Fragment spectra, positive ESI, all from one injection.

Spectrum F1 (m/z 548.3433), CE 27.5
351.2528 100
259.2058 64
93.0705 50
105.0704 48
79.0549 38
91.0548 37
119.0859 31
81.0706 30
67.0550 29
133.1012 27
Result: Tentatively the lipid MGMG 18:3;O (C27H46O10, [M+NH4]+). Confidence 0.55.
Peaks: 351.2528 C21H35O4+ | 259.2058 C18H27O+ | 133.1012 C10H13+ | 119.0859 C9H11+ | 105.0704 C8H9+ | 93.0705 C7H9+ | 91.0548 C7H7+ | 81.0706 C6H9+ | 79.0549 C6H7+ | 67.0550 C5H7+

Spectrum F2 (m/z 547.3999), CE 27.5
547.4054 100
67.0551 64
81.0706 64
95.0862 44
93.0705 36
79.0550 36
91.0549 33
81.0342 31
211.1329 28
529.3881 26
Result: By mass alone: 95.0862 C7H11+, 93.0705 C7H9+, 91.0549 C7H7+, 81.0706 C6H9+, 81.0342 C5H5O+. Possible markers: 91.0549 (benzyl or tropylium).

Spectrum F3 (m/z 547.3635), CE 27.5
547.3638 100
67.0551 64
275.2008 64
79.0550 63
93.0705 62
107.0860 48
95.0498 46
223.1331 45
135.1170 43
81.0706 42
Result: By mass alone: 135.1170 C10H15+, 107.0860 C8H11+, 95.0498 C6H7O+, 93.0705 C7H9+, 81.0706 C6H9+.

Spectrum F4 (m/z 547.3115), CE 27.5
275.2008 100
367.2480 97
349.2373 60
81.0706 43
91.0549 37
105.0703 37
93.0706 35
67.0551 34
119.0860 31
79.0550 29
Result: C27H47O11+; most likely C27H46O11 as [M+H]+. No structure assigned. Confidence 0.86.
Peaks: 367.2480 C21H35O5+ | 349.2373 C21H33O4+ | 275.2008 C18H27O2+ | 119.0860 C9H11+ | 105.0703 C8H9+ | 93.0706 C7H9+ | 91.0549 C7H7+ | 81.0706 C6H9+ | 79.0550 C6H7+ | 67.0551 C5H7+

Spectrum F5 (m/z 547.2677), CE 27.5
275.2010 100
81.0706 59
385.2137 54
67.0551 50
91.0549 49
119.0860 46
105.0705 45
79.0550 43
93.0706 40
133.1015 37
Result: By mass alone: 133.1015 C10H13+, 119.0860 C9H11+, 105.0705 C8H9+, 93.0706 C7H9+, 91.0549 C7H7+. Possible markers: 91.0549 (benzyl or tropylium).

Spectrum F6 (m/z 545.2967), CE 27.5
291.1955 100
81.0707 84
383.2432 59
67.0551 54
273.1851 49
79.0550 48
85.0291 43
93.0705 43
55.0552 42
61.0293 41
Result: By mass alone: 93.0705 C7H9+, 85.0291 C4H5O2+.

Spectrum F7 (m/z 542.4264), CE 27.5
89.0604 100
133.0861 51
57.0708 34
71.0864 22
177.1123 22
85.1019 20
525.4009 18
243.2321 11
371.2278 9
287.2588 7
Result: [M+NH4]+ of C27H56O9; a weak lead is CCCCCCCCCCCOCCOCCOCCOCCOCCOCCOCCOCCO or something close to it. Likely class: Organooxygen compounds. Confidence 0.60.
Candidates for C27H56O9 [M+NH4]+, with the chance of each: CCCCCCCCCCCOCCOCCOCCOCCOCCOCCOCCOCCO, p=60% | other, p=40%
Peaks: 525.4009 C27H57O9+ | 371.2278 C16H35O9+ | 287.2588 C17H35O3+ | 243.2321 C15H31O2+ | 177.1123 C8H17O4+ | 133.0861 C6H13O3+ | 89.0604 C4H9O2+ | 85.1019 C6H13+ | 71.0864 C5H11+ | 57.0708 C4H9+

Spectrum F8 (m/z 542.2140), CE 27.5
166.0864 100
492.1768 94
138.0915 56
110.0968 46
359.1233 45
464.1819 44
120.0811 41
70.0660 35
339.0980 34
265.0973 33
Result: Candidate ion formulas, none certain: C27H32N3O9+, score 0.50. The first would be C27H31N3O9 as [M+H]+. Under C27H32N3O9+: peaks explained: 492.1768 C26H26N3O7+, 464.1819 C25H26N3O6+, 339.0980 C18H15N2O5+, 265.0973 C16H13N2O2+, 166.0864 C9H12NO2+, 138.0915 C8H12NO+, 120.0811 C8H10N+, 110.0968 C7H12N+, 70.0660 C4H8N+.

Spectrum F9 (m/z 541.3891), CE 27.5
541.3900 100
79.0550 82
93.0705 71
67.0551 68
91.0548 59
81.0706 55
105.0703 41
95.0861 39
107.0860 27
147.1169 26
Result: Tentative composition C34H53O5+.
Peaks: 541.3900 C34H53O5+ (precursor) | 147.1169 C11H15+ | 107.0860 C8H11+ | 105.0703 C8H9+ | 95.0861 C7H11+ | 93.0705 C7H9+ | 91.0548 C7H7+ | 81.0706 C6H9+ | 79.0550 C6H7+ | 67.0551 C5H7+

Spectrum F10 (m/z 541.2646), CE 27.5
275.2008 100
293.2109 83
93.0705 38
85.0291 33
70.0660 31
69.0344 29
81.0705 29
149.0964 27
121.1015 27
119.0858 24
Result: By mass alone: 149.0964 C10H13O+, 121.1015 C9H13+, 119.0858 C9H11+, 93.0705 C7H9+, 85.0291 C4H5O2+, 81.0705 C6H9+.

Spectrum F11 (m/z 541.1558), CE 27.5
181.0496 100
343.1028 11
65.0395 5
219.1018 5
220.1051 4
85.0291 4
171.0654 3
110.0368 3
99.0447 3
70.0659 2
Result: Tentative composition C24H29O14+. Confidence 0.88.
Peaks: 343.1028 C15H19O9+ | 219.1018 C13H15O3+ | 181.0496 C9H9O4+ | 65.0395 C5H5+

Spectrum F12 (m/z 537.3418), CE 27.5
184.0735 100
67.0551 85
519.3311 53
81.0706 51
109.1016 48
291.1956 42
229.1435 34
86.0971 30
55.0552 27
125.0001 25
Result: Neutral losses: H2O to 519.3311. By mass alone: 109.1016 C8H13+, 86.0971 C5H12N+, 81.0706 C6H9+.

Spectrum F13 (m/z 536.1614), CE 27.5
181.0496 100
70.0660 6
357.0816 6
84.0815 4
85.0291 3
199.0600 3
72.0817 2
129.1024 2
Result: Tentative composition C21H30NO15+. Confidence 0.70.
Peaks: 357.0816 C15H17O10+ | 181.0496 C9H9O4+

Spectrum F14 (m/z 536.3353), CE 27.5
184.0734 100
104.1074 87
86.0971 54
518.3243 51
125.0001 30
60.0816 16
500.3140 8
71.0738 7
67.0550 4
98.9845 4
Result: Tentatively the lipid LPC 18:2;O (C26H50NO8P, [M+H]+). Confidence 0.94.
Peaks: 518.3243 C26H49NO7P+ | 500.3140 C26H47NO6P+ | 184.0734 C5H15NO4P+ | 125.0001 C2H6O4P+ | 104.1074 C5H14NO+ | 86.0971 C5H12N+ | 67.0550 C5H7+ | 60.0816 C3H10N+

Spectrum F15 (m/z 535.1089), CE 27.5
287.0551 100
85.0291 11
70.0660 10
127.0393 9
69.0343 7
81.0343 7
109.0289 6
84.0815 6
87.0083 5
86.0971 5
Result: [M+H]+ of C24H22O14; probably UNII-Y21Y84KXUM, O=C(O)CC(=O)OCC1OC(Oc2c(-c3ccc(O)cc3)oc3cc(O)cc(O)c3c2=O)C(O)C(O)C1O or a near isomer. Likely class: Flavonoids. Confidence 0.74.
Candidates for C24H22O14 [M+H]+, with the chance of each: UNII-Y21Y84KXUM, O=C(O)CC(=O)OCC1OC(Oc2c(-c3ccc(O)cc3)oc3cc(O)cc(O)c3c2=O)C(O)C(O)C1O, p=74% | other, p=26%
Peaks: 287.0551 C15H11O6+ | 127.0393 C6H7O3+ | 109.0289 C6H5O2+ | 87.0083 C3H3O3+ | 85.0291 C4H5O2+ | 81.0343 C5H5O+ | 69.0343 C4H5O+

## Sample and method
Species named by the depositors: Begonia cucullata
MS platform: Q Exactive
Study: Reference metabolome of Begonia cucullata, several tissues, redundant spectra removed
